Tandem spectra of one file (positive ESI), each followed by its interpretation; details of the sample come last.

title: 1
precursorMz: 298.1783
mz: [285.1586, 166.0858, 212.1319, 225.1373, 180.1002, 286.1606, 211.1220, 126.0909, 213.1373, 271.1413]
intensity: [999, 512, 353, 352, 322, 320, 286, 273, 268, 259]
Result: By mass alone: 126.0909 C7H12NO+. Eluted at 202 s.

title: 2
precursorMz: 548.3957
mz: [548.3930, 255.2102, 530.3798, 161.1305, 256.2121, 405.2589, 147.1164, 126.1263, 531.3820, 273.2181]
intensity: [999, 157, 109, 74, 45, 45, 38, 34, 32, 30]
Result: Best ion formula, uncertain: C32H54NO6+. A better scan would help confirm this. Eluted at 202 s.

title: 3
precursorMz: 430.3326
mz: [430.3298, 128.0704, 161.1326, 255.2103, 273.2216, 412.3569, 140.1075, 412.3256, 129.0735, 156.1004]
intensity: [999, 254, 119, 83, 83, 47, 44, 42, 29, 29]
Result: Best ion formula, uncertain: C27H44NO3+. A better scan would help confirm this. Eluted at 204 s.
Annotated peaks: 128.0704 C6H10NO2+; 140.1075 C8H14NO+; 156.1004 C8H14NO2+; 161.1326 C12H17+; 255.2103 C19H27+ (C8H17NO3 lost); 273.2216 C19H29O+ (C8H15NO2 lost); 430.3298 precursor

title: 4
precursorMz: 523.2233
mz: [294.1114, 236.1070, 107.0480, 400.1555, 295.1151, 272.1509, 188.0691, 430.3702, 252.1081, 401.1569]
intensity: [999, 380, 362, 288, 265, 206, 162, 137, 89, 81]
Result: Best ion formula, uncertain: C32H31N2O5+. Eluted at 205 s.
Annotated peaks: 107.0480 C7H7O+; 188.0691 C11H10NO2+; 236.1070 C16H14NO+; 272.1509 C16H20N2O2+•; 294.1114 C18H16NO3+; 400.1555 C28H20N2O+•

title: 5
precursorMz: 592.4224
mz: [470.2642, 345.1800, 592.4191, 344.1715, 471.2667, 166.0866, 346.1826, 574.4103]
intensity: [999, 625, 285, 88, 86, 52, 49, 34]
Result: Best ion formula, uncertain: C34H58NO7+. A better scan would help confirm this. Much of the strong signal is not assigned to this ion. Eluted at 205 s.

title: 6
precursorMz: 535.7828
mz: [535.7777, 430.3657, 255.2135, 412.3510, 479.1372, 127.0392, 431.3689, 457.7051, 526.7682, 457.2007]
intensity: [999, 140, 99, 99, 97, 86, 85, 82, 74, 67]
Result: By mass alone: 127.0392 C6H7O3+. Eluted at 205 s.

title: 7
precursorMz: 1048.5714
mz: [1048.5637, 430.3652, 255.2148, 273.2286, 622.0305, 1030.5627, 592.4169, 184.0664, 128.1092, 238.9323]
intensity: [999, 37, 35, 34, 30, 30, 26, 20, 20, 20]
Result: Best ion formula, uncertain: C51H86NO21+. A better scan would help confirm this. Eluted at 206 s.

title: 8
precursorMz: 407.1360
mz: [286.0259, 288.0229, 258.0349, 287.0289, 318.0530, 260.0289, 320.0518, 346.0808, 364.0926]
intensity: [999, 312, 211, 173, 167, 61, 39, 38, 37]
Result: Amlodipine metabolite M9, CCOC(=O)c1c(COCCN)nc(C)c(C(=O)OC)c1-c1ccccc1Cl; C20H23ClN2O5, [M+H]+. No standard was run. Much of the strong signal is not assigned to this ion. Eluted at 206 s.

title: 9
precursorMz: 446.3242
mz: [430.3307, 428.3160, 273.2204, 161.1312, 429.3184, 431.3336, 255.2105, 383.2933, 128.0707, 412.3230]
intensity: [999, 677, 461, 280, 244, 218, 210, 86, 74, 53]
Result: Composition C27H44NO4+; not identified further. Class: Steroids and steroid derivatives. Eluted at 211 s.
Annotated peaks: 128.0707 C6H10NO2+; 161.1312 C12H17+; 255.2105 C19H27+ (C8H17NO4 lost); 273.2204 C19H29O+ (C8H15NO3 lost); 383.2933 C26H39O2+ (CH5NO2 lost); 428.3160 C27H42NO3+ (H2O lost)

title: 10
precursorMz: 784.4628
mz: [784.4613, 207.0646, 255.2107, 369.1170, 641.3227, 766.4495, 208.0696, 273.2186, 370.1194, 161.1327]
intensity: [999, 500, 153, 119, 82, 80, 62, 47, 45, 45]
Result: Ion C44H66NO11+, likely [M+H]+ of C44H65NO11; structure open. Class: Steroids and steroid derivatives. Eluted at 212 s.
Structure candidates for C44H65NO11 [M+H]+, most likely first: COc1cc(C=CC(=O)OCC2OC(OC3CCC4(C)C(CCC5C4CCC4(C)C5CC5OC6(CCC(C)CN6)C(C)C54)C3)C(O)C(O)C2O)cc(OC)c1O (in silico), p=14%; COc1cc(C=CC(=O)OC2C(OC3CCC4(C)C(CCC5C4CCC4(C)C5CC5OC6(CCC(C)CN6)C(C)C54)C3)OC(CO)C(O)C2O)cc(OC)c1O (in silico), p=5%; other, p=81%
Annotated peaks: 161.1327 C12H17+; 207.0646 C11H11O4+; 255.2107 C19H27+; 369.1170 C17H21O9+; 766.4495 C44H64NO10+ (H2O lost); 784.4613 precursor

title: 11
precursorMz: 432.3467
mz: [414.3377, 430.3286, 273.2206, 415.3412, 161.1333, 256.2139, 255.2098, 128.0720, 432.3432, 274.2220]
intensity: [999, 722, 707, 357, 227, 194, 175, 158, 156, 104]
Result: Composition C27H46NO3+; not identified further. A better scan would help confirm this. Eluted at 213 s.

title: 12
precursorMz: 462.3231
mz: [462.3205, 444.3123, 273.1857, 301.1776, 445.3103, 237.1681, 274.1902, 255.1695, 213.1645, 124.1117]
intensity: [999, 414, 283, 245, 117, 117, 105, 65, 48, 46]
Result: Best ion formula, uncertain: C27H44NO5+. A better scan would help confirm this. Eluted at 214 s.

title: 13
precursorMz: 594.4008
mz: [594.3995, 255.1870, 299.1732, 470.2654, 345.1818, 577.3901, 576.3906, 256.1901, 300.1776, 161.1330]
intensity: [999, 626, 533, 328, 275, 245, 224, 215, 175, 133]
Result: Best ion formula, uncertain: C33H56NO8+. A better scan would help confirm this. Eluted at 217 s.

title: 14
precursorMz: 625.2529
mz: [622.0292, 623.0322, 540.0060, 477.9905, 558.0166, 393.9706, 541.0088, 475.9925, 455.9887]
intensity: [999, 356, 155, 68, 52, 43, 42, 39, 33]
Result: Best ion formula, uncertain: C36H37N2O8+. Much of the strong signal is not assigned to this ion. Eluted at 222 s.

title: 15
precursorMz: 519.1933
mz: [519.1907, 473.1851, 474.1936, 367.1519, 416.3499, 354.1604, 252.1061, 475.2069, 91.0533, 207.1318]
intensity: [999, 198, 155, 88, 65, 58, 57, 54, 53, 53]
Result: Losses from the precursor: CH2O2 to 473.1851. By mass alone: 91.0533 C7H7+. Eluted at 222 s.

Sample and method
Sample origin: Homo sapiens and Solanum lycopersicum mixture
Acquired on: maXis
Serum percent: 0
Material: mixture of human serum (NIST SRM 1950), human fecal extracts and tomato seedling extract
Extract: 70/30 methanol/water, SPE Oasis HLB
Dataset: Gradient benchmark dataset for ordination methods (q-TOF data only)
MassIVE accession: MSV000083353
